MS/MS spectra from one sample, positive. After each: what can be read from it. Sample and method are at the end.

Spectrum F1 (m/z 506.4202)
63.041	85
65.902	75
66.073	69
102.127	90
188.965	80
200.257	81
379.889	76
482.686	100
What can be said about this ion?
Ion formula probably C31H56NO4+. A better scan would help confirm this. Much of the strong signal is not assigned to this ion. The spectrum may be mixed. Retention time: 1170 s. Energy setting: 21.

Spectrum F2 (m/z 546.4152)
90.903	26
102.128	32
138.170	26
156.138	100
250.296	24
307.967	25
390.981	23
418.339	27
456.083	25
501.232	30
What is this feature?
No formula scored well. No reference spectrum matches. Retention time: 1170 s. Energy setting: 21.

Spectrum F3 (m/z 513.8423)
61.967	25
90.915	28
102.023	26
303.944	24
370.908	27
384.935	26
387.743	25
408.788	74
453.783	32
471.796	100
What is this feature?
Likely inorganic or metal-containing ion. Confidence 0.65. Retention time: 1175 s. Energy setting: 21.

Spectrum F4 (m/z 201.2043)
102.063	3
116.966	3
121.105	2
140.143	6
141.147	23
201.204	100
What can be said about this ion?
The ion is C12H26NO+. What was isolated is the M+1 isotope of that ion. Retention time: 1176 s. Energy setting: 21.

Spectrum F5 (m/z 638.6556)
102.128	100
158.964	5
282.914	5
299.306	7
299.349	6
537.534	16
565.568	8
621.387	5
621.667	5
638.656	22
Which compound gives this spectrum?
Candidate ion formulas, none certain: C40H84N3O2+ 0.53. If C40H84N3O2+: main product ions: 565.568 C36H73N2O2+, 537.534 C34H69N2O2+, 299.306 C18H39N2O+, 102.128 C6H16N+. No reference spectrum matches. Retention time: 1183 s. Energy setting: 21.

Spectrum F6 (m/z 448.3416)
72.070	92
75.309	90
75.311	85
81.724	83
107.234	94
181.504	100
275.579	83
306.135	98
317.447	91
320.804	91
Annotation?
Ion formula probably C27H46NO4+. Much of the strong signal is not assigned to this ion. Retention time: 1184 s. Energy setting: 21.

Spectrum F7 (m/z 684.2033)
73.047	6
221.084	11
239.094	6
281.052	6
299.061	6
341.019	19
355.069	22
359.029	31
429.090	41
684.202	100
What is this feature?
No formula scored well. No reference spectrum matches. Retention time: 1189 s. Energy setting: 21.

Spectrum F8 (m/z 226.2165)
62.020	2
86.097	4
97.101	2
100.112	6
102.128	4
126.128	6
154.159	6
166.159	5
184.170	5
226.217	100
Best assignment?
Ion formula probably C14H28NO+. Confidence 0.84. Retention time: 1189 s. Energy setting: 21.
Assigned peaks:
86.097 C5H12N+
97.101 C7H13+
100.112 C6H14N+
102.128 C6H16N+
126.128 C8H16N+
154.159 C10H20N+
166.159 C11H20N+
184.170 C11H22NO+
226.217 precursor

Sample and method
Sample origin: Homo sapiens; human cytomegalovirus
MS platform: Thermo Orbitrap Exploris 240
Study design: Human foreskin fibroblasts infected with HCMV were treated with the viral DNA synthesis inhibitor phosphonoacetic acid or water vehicle. The study tests whether late viral gene expression is required for the increase in phosphatidylcholine lipids seen in infection.
Method: positive mode, reversed phase C18
Material: cultured primary fibroblast cells
Strain: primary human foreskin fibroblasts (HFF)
Dose: 100 ug/mL
Treatment: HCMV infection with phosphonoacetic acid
Time: 72 hours post infection
Dataset: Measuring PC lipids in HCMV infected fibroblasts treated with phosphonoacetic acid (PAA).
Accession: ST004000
